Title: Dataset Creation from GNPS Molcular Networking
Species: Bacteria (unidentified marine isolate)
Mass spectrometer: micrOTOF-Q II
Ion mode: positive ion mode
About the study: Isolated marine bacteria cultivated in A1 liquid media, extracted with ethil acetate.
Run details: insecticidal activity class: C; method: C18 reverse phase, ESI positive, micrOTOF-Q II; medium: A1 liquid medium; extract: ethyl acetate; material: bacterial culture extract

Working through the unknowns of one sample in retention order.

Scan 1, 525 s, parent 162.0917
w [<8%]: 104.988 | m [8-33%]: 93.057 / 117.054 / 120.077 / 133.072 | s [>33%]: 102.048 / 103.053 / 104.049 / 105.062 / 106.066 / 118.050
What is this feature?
C10H12NO+; most likely C10H11NO as [M+H]+. No structure assigned. Much of the strong signal is not assigned to this ion.

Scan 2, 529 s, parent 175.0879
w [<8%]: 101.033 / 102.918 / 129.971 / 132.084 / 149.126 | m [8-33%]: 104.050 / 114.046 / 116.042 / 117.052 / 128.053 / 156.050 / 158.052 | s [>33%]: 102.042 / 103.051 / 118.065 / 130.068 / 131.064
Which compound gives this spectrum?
C10H11N2O+; most likely C10H10N2O as [M+H]+. No structure assigned. Much of the strong signal is not assigned to this ion.

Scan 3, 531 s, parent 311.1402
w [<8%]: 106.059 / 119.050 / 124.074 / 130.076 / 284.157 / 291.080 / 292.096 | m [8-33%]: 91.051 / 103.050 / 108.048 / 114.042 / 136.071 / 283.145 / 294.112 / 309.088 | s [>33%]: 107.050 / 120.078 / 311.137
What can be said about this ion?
Ion formula probably C18H19N2O3+.
Annotated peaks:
- 91.051 C2H7N2O2+
- 103.050 C3H7N2O2+
- 107.050 C7H7O+
- 119.050 C8H7O+
- 124.074 C7H10NO+
- 283.145 C17H19N2O2+ (CO lost)
- 294.112 C18H16NO3+ (NH3 lost)
- 311.137 C18H19N2O3+ precursor
Structure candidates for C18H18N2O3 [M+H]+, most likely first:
- 38% cyclo(L-Tyr-Phe), O=C1NC(Cc2ccc(O)cc2)C(=O)NC1Cc1ccccc1
- 62% not listed

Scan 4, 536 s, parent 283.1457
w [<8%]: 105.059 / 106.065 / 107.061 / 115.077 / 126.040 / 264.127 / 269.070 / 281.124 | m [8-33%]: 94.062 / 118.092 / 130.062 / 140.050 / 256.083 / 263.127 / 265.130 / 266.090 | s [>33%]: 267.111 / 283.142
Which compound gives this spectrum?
Ion formula probably C17H19N2O2+.
Annotated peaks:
- 106.065 C7H8N+
- 107.061 C6H7N2+
- 140.050 C10H6N+
- 265.130 C17H17N2O+ (H2O lost)
- 267.111 C16H15N2O2+ (CH4 lost)
- 283.142 C17H19N2O2+ precursor

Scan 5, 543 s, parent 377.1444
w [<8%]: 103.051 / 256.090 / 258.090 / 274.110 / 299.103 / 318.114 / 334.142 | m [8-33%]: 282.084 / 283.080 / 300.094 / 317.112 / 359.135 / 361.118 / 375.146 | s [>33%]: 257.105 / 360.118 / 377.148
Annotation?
[M+H]+ of C17H20N4O6, probably Riboflavin, Cc1cc2nc3c(=O)[nH]c(=O)nc-3n(CC(O)C(O)C(O)CO)c2cc1C. Class: Pteridines and derivatives.
Annotated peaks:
- 103.051 C3H7N2O2+
- 256.090 C10H14N3O5+
- 282.084 C15H12N3O3+ (C2H9NO3 lost)
- 283.080 C14H11N4O3+ (C3H10O3 lost)
- 299.103 C16H15N2O4+ (CH6N2O2 lost)
- 300.094 C15H14N3O4+ (C2H7NO2 lost)
- 317.112 C16H17N2O5+ (CH4N2O lost)
- 334.142 C16H20N3O5+ (HNCO lost)
- 359.135 C17H19N4O5+ (H2O lost)
- 360.118 C17H18N3O6+ (NH3 lost)
Structure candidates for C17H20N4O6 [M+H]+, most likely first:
- 72% Riboflavin, Cc1cc2nc3c(=O)[nH]c(=O)nc-3n(CC(O)C(O)C(O)CO)c2cc1C
- 5% Cc1cc(CC(O)C(O)C(O)CO)c2nc3[nH]c(=O)[nH]c(=O)c3nc2c1C
- 23% not listed

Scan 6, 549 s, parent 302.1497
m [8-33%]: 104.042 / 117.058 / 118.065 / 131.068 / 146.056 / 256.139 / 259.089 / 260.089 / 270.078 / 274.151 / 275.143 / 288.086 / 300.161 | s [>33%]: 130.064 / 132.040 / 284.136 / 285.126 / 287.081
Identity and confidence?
C16H20N3O3+; most likely C16H19N3O3 as [M+H]+. No structure assigned.
Annotated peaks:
- 118.065 C8H8N+
- 130.064 C9H8N+
- 132.040 C3H6N3O3+
- 146.056 C4H8N3O3+
- 274.151 C15H20N3O2+ (CO lost)
- 284.136 C16H18N3O2+ (H2O lost)

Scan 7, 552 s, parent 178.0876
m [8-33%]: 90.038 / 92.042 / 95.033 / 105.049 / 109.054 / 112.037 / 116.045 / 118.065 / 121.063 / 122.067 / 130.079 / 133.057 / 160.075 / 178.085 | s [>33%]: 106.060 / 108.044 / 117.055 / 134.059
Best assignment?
Ion formula probably C10H12NO2+.
Annotated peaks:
- 108.044 C6H6NO+ (C4H6O lost)
- 118.065 C8H8N+ (C2H4O2 lost)
- 121.063 C8H9O+ (C2H3NO lost)
- 134.059 C8H8NO+ (C2H4O lost)
- 160.075 C10H10NO+ (H2O lost)
- 178.085 C10H12NO2+ precursor

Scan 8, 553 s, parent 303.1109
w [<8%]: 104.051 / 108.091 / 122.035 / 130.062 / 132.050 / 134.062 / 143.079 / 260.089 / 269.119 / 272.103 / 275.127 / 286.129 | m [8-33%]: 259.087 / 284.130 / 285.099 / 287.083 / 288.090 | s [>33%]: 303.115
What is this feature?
Losses from the precursor: H2O to 285.099. Tentative formulas, best first: C16H16FN2O3+, score 0.69; C19H15N2O2+, score 0.30. Top candidate: [M+H]+ of C16H15FN2O3. If C16H16FN2O3+: assigned ions: 287.083 C15H12FN2O3+, 285.099 C16H14FN2O2+, 259.087 C14H12FN2O2+, 143.079 C6H11N2O2+, 134.062 C5H9FNO2+, 104.051 C4H7FNO+.

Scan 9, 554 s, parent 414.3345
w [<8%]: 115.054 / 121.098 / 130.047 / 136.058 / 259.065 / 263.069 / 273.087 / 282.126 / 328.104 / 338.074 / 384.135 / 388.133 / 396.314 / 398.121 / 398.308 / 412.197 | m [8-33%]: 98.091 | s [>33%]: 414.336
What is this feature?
Ion formula probably C27H44NO2+. This scan alone may not settle the call.

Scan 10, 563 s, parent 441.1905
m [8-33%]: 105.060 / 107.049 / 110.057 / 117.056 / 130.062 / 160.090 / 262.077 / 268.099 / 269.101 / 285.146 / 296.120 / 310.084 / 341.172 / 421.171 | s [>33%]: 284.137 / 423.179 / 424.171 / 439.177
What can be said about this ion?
Losses from the precursor: H2O to 423.179.

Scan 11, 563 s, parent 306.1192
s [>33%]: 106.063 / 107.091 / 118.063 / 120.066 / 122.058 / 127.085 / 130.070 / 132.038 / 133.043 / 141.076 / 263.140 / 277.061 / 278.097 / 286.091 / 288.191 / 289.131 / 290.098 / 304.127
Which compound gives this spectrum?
Composition C16H17N3NaO2+; not identified further. Another ion of the same compound would help confirm this.

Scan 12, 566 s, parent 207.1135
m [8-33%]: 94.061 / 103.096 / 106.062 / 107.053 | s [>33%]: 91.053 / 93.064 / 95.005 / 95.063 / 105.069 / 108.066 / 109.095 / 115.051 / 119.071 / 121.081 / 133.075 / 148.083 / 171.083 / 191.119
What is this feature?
No confident match or formula.

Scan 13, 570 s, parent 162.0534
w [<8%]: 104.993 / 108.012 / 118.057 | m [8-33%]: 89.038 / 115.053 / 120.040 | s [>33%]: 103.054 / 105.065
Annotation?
Ion formula probably C9H8NO2+. This scan alone may not settle the call. Much of the strong signal is not assigned to this ion.

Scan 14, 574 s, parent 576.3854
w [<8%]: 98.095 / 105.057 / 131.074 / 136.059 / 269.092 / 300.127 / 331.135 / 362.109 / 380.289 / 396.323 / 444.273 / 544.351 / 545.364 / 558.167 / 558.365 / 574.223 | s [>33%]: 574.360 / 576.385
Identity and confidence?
Ion formula probably C33H54NO7+. This scan alone may not settle the call.

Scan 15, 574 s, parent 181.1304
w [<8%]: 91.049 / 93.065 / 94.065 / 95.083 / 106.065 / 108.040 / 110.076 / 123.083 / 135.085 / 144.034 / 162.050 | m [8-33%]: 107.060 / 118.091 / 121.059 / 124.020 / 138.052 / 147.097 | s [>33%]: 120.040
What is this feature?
Unknown.

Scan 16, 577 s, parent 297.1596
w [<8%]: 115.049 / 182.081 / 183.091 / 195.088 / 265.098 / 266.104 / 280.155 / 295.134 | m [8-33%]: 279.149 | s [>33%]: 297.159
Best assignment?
Ion formula probably C18H21N2O2+. This scan alone may not settle the call.
Annotated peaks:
- 115.049 C4H7N2O2+
- 183.091 C12H11N2+
- 279.149 C18H19N2O+ (H2O lost)
- 297.159 C18H21N2O2+ precursor
Structure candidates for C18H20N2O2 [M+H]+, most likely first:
- 11% CC12CCC(c3c(C(=O)O)nn(-c4ccccc4)c31)C2(C)C
- 11% CC1CC(=O)C2=C(C1)N1CCc3ccccc3C1CC2=NO
- 3% 8,8-dipyridin-2-yloct-7-enoic acid, O=C(O)CCCCCC=C(c1ccccn1)c1ccccn1
- 75% not listed

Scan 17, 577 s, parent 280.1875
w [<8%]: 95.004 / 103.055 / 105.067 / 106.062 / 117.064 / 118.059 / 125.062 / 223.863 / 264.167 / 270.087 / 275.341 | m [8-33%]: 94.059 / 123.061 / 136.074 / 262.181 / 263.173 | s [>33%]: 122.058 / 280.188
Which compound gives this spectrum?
Fragments with one fitting formula: 117.064 C4H9N2O2+.

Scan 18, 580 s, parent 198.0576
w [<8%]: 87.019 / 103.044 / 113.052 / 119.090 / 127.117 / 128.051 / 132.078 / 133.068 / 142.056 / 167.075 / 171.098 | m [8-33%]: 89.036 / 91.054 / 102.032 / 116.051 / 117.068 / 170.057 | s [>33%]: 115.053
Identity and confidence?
Ion formula probably C9H12NO2S+.
Annotated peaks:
- 91.054 C7H7+
- 102.032 C7H4N+ (C2H8O2S lost)
- 115.053 C9H7+ (H5NO2S lost)
- 116.051 C5H10NS+ (C4H2O2 lost)
- 117.068 C9H9+ (H3NO2S lost)
- 128.051 C6H10NS+ (C3H2O2 lost)
Structure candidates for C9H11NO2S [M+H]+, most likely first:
- 30% Indane-5-sulfonamide, NS(=O)(=O)c1ccc2c(c1)CCC2
- 70% not listed

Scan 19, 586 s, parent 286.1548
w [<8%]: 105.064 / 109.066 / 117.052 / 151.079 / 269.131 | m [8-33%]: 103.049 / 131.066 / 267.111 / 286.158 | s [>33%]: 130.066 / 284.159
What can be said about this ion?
Ion formula probably C16H20N3O2+.
Annotated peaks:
- 103.049 C3H7N2O2+
- 105.064 C3H9N2O2+
- 109.066 C7H9O+
- 130.066 C9H8N+

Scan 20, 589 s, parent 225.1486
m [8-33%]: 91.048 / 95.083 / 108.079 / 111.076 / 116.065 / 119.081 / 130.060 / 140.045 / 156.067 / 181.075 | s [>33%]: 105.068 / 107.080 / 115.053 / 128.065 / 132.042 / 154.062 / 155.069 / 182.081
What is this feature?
Ion formula probably C13H21O3+. Much of the strong signal is not assigned to this ion.

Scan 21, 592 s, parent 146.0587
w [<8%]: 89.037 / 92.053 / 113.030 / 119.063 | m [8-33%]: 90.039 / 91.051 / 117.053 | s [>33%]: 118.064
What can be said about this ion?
Composition C9H8NO+; not identified further. This scan alone may not settle the call.
Annotated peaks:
- 89.037 C7H5+ (C2H3NO lost)
- 118.064 C8H8N+ (CO lost)

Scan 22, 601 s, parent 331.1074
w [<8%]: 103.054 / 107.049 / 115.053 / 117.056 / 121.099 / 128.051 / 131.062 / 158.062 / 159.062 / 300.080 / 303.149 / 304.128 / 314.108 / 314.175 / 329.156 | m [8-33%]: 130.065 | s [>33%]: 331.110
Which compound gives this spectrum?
Tentative formulas, best first: C17H16FN2O4+, score 0.50; C17H19N2O3S+, score 0.14; C12H19N4O5S+, score 0.10. Top candidate: [M+H]+ of C17H15FN2O4. If C17H16FN2O4+: peaks explained: 158.062 C7H9FNO2+, 131.062 C5H8FN2O+, 128.051 C6H7FNO+, 121.099 C9H13+, 117.056 C5H9O3+, 115.053 C9H7+.

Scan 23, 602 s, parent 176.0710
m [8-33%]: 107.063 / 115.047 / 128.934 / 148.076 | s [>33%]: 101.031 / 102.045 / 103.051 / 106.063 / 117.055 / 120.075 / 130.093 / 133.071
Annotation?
C10H10NO2+; most likely C10H9NO2 as [M+H]+. No structure assigned. Much of the strong signal is not assigned to this ion.

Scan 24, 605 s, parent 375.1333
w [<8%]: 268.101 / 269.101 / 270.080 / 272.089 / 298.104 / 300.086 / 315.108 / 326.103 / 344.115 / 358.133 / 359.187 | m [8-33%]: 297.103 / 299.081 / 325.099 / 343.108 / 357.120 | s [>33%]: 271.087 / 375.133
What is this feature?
C22H19N2O4+; most likely C22H18N2O4 as [M+H]+. No structure assigned.
Annotated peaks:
- 271.087 C18H11N2O+
- 297.103 C20H13N2O+ (C2H6O3 lost)
- 299.081 C19H11N2O2+ (C3H8O2 lost)
- 315.108 C20H15N2O2+ (C2H4O2 lost)
- 325.099 C21H13N2O2+ (CH6O2 lost)
- 343.108 C21H15N2O3+ (CH4O lost)
- 357.120 C22H17N2O3+ (H2O lost)
- 375.133 C22H19N2O4+ precursor

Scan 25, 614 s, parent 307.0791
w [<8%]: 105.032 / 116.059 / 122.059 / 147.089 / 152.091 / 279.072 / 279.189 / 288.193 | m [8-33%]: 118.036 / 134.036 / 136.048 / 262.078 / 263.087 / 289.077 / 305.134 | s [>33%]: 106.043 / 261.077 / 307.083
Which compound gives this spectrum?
Losses from the precursor: CO2 to 263.087.
